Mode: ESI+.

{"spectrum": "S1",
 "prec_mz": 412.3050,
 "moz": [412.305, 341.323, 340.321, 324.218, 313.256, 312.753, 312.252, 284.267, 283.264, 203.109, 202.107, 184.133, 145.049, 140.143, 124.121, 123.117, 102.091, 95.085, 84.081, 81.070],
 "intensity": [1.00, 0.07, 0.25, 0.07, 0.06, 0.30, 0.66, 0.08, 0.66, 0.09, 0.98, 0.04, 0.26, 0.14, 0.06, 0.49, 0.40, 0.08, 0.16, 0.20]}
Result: Best ion formula, uncertain: C23H42NO5+. Elutes at 13.2 min.
Peak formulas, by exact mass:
412.305 precursor
340.321 C21H42NO2+ loss of C2O3
324.218 C18H30NO4+ loss of C5H12O
312.252 C18H34NO3+
202.107 C9H16NO4+
184.133 C10H18NO2+
145.049 C6H9O4+
140.143 C9H18N+
123.117 C9H15+
102.091 C5H12NO+
95.085 C7H11+
84.081 C5H10N+
81.070 C6H9+

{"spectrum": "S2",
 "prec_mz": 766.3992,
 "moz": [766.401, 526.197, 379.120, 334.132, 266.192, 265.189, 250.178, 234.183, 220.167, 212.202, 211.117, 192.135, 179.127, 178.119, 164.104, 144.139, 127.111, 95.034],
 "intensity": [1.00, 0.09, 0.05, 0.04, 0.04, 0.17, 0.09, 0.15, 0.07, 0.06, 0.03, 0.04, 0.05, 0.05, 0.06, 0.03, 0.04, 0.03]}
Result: Low-mass fragments fit 144.139 C8H18NO+, 95.034 C3H3N4+. Elutes at 14.3 min.

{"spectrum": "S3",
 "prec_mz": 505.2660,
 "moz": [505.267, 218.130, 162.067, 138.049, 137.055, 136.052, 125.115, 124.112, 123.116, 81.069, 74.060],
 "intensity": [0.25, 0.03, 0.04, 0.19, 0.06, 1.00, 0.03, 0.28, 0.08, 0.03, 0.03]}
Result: Low-mass fragments fit 124.112 C8H14N+, 123.116 C9H15+. Elutes at 14.7 min.

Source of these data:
Organism or sample type: Burkholderia cenocepacia
Acquired on: impact II
Preparation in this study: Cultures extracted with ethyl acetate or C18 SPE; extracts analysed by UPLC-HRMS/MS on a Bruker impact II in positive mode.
This injection: strain: K56-2; genotype: wild type; medium: M9 minimal medium; method: positive mode, impact II; extract: ethyl acetate
Study: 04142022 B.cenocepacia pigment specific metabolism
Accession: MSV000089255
